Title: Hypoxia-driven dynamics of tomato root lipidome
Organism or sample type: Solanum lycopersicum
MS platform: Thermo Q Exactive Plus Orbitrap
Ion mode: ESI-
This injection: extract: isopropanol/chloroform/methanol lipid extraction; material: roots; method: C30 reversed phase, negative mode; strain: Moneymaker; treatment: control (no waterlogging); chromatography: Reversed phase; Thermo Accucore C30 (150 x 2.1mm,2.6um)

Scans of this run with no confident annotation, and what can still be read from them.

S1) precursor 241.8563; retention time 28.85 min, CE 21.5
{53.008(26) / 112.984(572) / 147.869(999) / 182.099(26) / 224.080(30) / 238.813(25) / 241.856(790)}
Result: Reads as inorganic or metal-containing ion. This scan alone may not settle the call. (p = 0.78)

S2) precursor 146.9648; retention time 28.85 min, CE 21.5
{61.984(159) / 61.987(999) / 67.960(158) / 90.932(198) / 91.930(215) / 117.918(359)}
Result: Reads as inorganic or metal-containing ion. (p = 0.65) The spectrum may be mixed.

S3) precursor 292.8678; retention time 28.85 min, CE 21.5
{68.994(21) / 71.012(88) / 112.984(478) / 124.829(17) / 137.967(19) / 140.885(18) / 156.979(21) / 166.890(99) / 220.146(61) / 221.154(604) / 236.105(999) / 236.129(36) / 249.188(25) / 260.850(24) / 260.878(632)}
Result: Reads as inorganic or metal-containing ion. This scan alone may not settle the call. (p = 0.78) The spectrum may be mixed.

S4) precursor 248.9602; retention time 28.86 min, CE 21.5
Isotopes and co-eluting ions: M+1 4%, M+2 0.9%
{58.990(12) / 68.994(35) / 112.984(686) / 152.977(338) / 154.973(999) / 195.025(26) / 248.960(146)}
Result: Reads as inorganic or metal-containing ion. (p = 0.80)

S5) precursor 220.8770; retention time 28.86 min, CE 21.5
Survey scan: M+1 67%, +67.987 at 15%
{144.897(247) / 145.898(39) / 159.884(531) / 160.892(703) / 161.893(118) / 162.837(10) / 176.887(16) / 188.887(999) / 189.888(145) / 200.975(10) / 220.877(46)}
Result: Reads as inorganic or metal-containing ion. (p = 0.80)

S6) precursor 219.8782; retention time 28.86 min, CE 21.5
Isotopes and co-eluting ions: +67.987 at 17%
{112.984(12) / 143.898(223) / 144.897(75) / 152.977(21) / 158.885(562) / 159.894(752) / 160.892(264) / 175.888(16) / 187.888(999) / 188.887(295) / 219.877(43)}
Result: Reads as inorganic or metal-containing ion. (p = 0.80)

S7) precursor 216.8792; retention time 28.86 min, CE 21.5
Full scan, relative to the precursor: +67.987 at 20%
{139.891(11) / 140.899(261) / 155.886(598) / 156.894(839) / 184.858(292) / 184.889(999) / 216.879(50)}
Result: Reads as inorganic or metal-containing ion. (p = 0.80)

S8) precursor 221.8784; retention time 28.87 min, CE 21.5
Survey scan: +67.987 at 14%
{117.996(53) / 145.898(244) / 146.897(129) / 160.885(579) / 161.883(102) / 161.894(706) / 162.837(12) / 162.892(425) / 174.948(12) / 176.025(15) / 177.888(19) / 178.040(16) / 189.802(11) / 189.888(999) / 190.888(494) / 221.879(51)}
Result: Reads as inorganic or metal-containing ion. (p = 0.80)

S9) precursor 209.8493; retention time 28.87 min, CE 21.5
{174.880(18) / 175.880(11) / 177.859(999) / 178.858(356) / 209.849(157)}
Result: Reads as inorganic or metal-containing ion. (p = 0.80)

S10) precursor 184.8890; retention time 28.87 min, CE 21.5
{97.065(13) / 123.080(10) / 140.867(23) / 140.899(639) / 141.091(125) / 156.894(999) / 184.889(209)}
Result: Neutral losses: CO to 156.894, CO2 to 140.899.

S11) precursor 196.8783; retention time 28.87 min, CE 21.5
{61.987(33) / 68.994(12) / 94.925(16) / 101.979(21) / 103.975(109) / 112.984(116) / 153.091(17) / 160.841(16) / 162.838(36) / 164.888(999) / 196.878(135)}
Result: Reads as inorganic or metal-containing ion. (p = 0.80)

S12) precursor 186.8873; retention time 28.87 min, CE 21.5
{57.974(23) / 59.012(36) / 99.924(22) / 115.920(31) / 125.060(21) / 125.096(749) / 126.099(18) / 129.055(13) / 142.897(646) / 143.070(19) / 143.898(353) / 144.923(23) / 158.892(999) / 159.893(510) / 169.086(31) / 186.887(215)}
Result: Reads as inorganic or metal-containing ion. (p = 0.80) The spectrum may be mixed.

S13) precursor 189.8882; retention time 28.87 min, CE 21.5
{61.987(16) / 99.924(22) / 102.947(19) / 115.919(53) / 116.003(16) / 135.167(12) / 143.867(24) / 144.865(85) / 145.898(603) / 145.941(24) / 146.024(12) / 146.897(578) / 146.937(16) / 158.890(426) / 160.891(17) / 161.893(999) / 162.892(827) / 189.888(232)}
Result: Reads as inorganic or metal-containing ion. (p = 0.80)

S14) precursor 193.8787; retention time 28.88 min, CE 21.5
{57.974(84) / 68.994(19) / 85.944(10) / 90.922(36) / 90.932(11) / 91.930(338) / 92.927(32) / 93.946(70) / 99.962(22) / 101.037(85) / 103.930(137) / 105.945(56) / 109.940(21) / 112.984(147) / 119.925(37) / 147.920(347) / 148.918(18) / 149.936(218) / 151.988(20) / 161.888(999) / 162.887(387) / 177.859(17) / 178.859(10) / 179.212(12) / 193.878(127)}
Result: Reads as inorganic or metal-containing ion. (p = 0.80) The spectrum may be mixed.

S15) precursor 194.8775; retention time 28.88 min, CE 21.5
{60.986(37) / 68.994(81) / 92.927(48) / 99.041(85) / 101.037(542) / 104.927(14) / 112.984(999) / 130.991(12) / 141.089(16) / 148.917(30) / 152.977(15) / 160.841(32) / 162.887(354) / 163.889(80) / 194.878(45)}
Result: Reads as inorganic or metal-containing ion. (p = 0.80) The spectrum may be mixed.

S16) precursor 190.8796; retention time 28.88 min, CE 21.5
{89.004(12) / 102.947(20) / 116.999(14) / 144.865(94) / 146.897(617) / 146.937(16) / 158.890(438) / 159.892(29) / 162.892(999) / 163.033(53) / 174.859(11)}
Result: Reads as inorganic or metal-containing ion. (p = 0.80) The spectrum may be mixed.

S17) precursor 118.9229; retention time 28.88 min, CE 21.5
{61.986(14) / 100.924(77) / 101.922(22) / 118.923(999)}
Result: Reads as inorganic or metal-containing ion. This scan alone may not settle the call. (p = 0.78) The spectrum may be mixed.

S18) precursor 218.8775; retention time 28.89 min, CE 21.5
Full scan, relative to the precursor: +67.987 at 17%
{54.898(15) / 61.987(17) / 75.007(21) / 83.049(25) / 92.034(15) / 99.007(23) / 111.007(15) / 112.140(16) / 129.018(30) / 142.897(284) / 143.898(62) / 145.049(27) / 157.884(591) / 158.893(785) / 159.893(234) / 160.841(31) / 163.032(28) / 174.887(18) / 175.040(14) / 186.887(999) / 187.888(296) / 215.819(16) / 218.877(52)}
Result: Reads as inorganic or metal-containing ion. (p = 0.80)

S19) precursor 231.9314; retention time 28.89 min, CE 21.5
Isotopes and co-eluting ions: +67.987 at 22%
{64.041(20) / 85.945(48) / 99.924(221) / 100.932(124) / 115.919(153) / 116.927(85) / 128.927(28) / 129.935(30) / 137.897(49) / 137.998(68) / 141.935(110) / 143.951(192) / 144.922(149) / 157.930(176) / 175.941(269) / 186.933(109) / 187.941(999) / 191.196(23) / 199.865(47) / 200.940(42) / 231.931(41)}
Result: Reads as inorganic or metal-containing ion. (p = 0.80)
